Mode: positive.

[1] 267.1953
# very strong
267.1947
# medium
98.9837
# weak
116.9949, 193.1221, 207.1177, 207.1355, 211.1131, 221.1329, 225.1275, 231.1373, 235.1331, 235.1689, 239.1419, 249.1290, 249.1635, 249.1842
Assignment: Composition C16H27O3+; not identified further. A better scan would help confirm this. It comes off at 554 s.

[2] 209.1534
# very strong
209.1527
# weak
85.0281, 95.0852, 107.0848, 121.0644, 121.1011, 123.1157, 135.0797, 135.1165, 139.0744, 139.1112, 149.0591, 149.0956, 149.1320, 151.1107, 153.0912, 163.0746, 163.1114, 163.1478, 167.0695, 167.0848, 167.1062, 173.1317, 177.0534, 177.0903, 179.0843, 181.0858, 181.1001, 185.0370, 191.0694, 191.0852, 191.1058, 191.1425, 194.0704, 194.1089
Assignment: Likely formula C13H20O2 ([M+H]+, ion C13H21O2+). Estimated probability 0.82. It comes off at 534 s.
Annotated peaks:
- 85.0281: C4H5O2+
- 95.0852: C7H11+
- 107.0848: C8H11+
- 121.0644: C8H9O+ (C5H12O lost)
- 121.1011: C9H13+ (C4H8O2 lost)
- 123.1157: C9H15+ (C4H6O2 lost)
- 135.0797: C9H11O+ (C4H10O lost)
- 135.1165: C10H15+ (C3H6O2 lost)
- 139.0744: C8H11O2+ (C5H10 lost)
- 139.1112: C9H15O+ (C4H6O lost)
- 149.0956: C10H13O+ (C3H8O lost)
- 149.1320: C11H17+ (C2H4O2 lost)
- 151.1107: C10H15O+ (C3H6O lost)
- 153.0912: C9H13O2+ (C4H8 lost)
- 163.1114: C11H15O+ (C2H6O lost)
- 163.1478: C12H19+ (CH2O2 lost)
- 167.1062: C10H15O2+ (C3H6 lost)
- 173.1317: C13H17+ (2 H2O lost)
- 191.1425: C13H19O+ (H2O lost)
- 209.1527: precursor

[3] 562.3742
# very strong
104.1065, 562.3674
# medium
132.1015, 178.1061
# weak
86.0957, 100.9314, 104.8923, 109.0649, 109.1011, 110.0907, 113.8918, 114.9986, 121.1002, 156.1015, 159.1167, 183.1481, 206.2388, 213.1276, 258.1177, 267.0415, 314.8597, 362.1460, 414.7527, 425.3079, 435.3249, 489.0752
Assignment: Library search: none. No confident formula. Small ions: 132.1015 C6H14NO2+, 104.1065 C5H14NO+, 86.0957 C5H12N+. Often a marker: 104.1065 (choline); isomers are possible. It comes off at 536 s.

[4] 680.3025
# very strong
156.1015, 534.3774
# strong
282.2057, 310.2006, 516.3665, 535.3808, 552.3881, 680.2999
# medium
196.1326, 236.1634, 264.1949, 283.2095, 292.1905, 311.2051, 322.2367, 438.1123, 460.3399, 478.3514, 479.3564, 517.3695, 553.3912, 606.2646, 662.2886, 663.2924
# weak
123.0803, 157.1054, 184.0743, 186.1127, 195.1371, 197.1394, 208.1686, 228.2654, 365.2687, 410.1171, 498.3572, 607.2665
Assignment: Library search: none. No confident formula. Neutral losses: H2O to 662.2886. Small ions: 156.1015 C8H14NO2+. It comes off at 519 s.

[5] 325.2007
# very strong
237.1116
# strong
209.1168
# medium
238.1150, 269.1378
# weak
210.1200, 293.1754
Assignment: Likely formula C18H28O5 ([M+H]+, ion C18H29O5+). Estimated probability 0.81. It comes off at 544 s.
Annotated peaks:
- 209.1168: C12H17O3+
- 237.1116: C13H17O4+ (C5H12O lost)
- 269.1378: C14H21O5+ (C4H8 lost)

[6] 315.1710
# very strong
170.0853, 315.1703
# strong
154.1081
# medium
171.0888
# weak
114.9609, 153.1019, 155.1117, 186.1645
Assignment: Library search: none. No confident formula. Small ions: 154.1081 C6H12N5+, 153.1019 C8H13N2O+. It comes off at 558 s.

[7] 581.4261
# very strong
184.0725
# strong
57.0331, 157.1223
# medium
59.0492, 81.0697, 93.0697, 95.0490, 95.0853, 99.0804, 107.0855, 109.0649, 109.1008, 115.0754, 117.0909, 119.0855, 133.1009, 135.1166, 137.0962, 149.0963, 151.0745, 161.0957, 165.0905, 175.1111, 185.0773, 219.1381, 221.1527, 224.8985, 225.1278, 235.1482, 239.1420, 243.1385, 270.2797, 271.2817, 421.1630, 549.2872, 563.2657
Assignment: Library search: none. No confident formula. Small ions: 165.0905 C10H13O2+, 135.1166 C10H15+, 133.1009 C10H13+, 119.0855 C9H11+, 117.0909 C6H13O2+, 115.0754 C6H11O2+, 109.1008 C8H13+, 107.0855 C8H11+, 99.0804 C6H11O+, 95.0853 C7H11+, 95.0490 C6H7O+, 93.0697 C7H9+, 81.0697 C6H9+, 59.0492 C3H7O+, 57.0331 C3H5O+. It comes off at 570 s.

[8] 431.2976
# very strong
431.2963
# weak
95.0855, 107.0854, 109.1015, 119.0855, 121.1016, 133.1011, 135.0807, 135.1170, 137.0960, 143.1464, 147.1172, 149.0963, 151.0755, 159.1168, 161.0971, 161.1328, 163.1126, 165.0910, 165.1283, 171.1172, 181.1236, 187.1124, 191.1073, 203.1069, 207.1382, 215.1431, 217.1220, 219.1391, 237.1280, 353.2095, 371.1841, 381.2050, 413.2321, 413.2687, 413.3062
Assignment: Composition C21H44NaO7+; not identified further. Another ion of the same compound would help confirm this. It comes off at 545 s.

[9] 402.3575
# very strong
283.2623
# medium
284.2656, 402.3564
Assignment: [M]+ of C23H48NO4; probably 2-hexadecanoyloxyethyl-bis(2-hydroxyethyl)-methylazanium, CCCCCCCCCCCCCCCC(=O)OCC[N+](C)(CCO)CCO or a near isomer. Estimated probability 0.70. It comes off at 552 s.
Annotated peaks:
- 283.2623: C18H35O2+
- 402.3564: precursor
Structure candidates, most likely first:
- 2-hexadecanoyloxyethyl-bis(2-hydroxyethyl)-methylazanium, CCCCCCCCCCCCCCCC(=O)OCC[N+](C)(CCO)CCO as [M]+ 70%
- 2-[2-[2-(methylamino)ethoxy]ethoxy]ethyl hexadecanoate, CCCCCCCCCCCCCCCC(=O)OCCOCCOCCNC as [M+H]+ 5%
- none of these 25%

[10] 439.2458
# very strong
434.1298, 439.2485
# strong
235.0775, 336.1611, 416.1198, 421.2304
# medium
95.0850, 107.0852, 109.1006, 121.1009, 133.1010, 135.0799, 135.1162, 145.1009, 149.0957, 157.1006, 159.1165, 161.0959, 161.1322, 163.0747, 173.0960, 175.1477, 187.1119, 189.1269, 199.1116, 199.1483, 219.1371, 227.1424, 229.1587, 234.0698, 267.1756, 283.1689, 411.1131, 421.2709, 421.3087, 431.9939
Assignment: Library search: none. No confident formula. Small ions: 161.1322 C12H17+, 159.1165 C12H15+, 157.1006 C12H13+, 149.0957 C10H13O+, 145.1009 C11H13+, 135.1162 C10H15+, 135.0799 C9H11O+, 133.1010 C10H13+, 121.1009 C9H13+, 109.1006 C8H13+, 107.0852 C8H11+, 95.0850 C7H11+. It comes off at 537 s.

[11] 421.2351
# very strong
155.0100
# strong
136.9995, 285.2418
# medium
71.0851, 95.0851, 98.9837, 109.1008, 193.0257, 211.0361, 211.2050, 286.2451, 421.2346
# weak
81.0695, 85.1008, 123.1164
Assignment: Likely the lipid LPG 14:0 (C20H41O9P, [M+H-2H2O]+). Estimated probability 0.75. It comes off at 537 s.
Annotated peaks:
- 71.0851: C5H11+
- 85.1008: C6H13+
- 95.0851: C7H11+
- 98.9837: H4O4P+
- 109.1008: C8H13+
- 123.1164: C9H15+
- 136.9995: C3H6O4P+
- 155.0100: C3H8O5P+
- 193.0257: C6H10O5P+
- 211.0361: C6H12O6P+
- 211.2050: C14H27O+
- 285.2418: C17H33O3+
- 421.2346: precursor

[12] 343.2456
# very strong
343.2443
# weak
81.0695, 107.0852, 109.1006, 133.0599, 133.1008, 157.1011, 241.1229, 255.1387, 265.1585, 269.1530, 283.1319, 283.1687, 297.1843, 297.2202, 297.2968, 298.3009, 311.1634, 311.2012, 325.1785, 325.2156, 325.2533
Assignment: Composition C17H36NaO5+; not identified further. Another ion of the same compound would help confirm this. It comes off at 543 s.

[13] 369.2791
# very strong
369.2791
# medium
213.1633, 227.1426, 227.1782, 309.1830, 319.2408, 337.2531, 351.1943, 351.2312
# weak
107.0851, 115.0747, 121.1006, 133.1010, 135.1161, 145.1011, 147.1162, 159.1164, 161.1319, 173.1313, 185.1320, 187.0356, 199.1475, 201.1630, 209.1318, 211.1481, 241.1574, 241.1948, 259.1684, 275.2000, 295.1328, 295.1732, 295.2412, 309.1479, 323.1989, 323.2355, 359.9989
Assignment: Likely formula C25H40O4 ([M+H-2H2O]+, ion C25H37O2+). Likely class: Steroids and steroid derivatives. Estimated probability 0.88. It comes off at 531 s.
Annotated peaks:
- 107.0851: C8H11+
- 115.0747: C6H11O2+
- 121.1006: C9H13+
- 133.1010: C10H13+
- 135.1161: C10H15+
- 145.1011: C11H13+
- 147.1162: C11H15+
- 159.1164: C12H15+
- 161.1319: C12H17+
- 173.1313: C13H17+
- 185.1320: C14H17+
- 199.1475: C15H19+
- 201.1630: C15H21+
- 209.1318: C16H17+
- 211.1481: C16H19+
- 213.1633: C16H21+
- 227.1426: C16H19O+
- 227.1782: C17H23+
- 241.1574: C17H21O+
- 241.1948: C18H25+
- 259.1684: C17H23O2+
- 275.2000: C18H27O2+ (C7H10 lost)
- 295.2412: C22H31+ (C3H6O2 lost)
- 319.2408: C24H31+ (CH6O2 lost)
- 323.2355: C23H31O+ (C2H6O lost)
- 369.2791: precursor

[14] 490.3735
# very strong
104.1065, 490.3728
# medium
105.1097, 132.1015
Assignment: [M+H]+ of C26H51NO7; probably LDGCC 16:0, CCCCCCCCCCCCCCCC(=O)OCC(O)COC(OCC[N+](C)(C)C)C(=O)[O-] or a near isomer. Estimated probability 0.84. It comes off at 553 s.
Annotated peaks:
- 104.1065: C5H14NO+
- 132.1015: C6H14NO2+
- 490.3728: precursor
Structure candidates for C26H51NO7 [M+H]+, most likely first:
- LDGCC 16:0, CCCCCCCCCCCCCCCC(=O)OCC(O)COC(OCC[N+](C)(C)C)C(=O)[O-] 84%
- none of these 16%

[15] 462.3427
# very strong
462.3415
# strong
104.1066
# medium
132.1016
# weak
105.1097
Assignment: [M+H]+ of C24H47NO7; a weak lead is LDGCC 14:0, CCCCCCCCCCCCCC(=O)OCC(O)COC(OCC[N+](C)(C)C)C(=O)[O-] or something close to it. Estimated probability 0.63. It comes off at 523 s.
Annotated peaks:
- 104.1066: C5H14NO+
- 132.1016: C6H14NO2+
- 462.3415: precursor
Structure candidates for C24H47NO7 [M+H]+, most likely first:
- LDGCC 14:0, CCCCCCCCCCCCCC(=O)OCC(O)COC(OCC[N+](C)(C)C)C(=O)[O-] 63%
- none of these 37%

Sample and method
Source given for the study: environmental samples
MS platform: LTQ Orbitrap Elite
This injection: extract: PPL solid-phase extraction; latitude and longitude as deposited: 32.54 N, 117.13 W; site: Border Field; setting: surf zone; method: LC-MS/MS positive mode, LTQ Orbitrap Elite; material: seawater or river water
Title: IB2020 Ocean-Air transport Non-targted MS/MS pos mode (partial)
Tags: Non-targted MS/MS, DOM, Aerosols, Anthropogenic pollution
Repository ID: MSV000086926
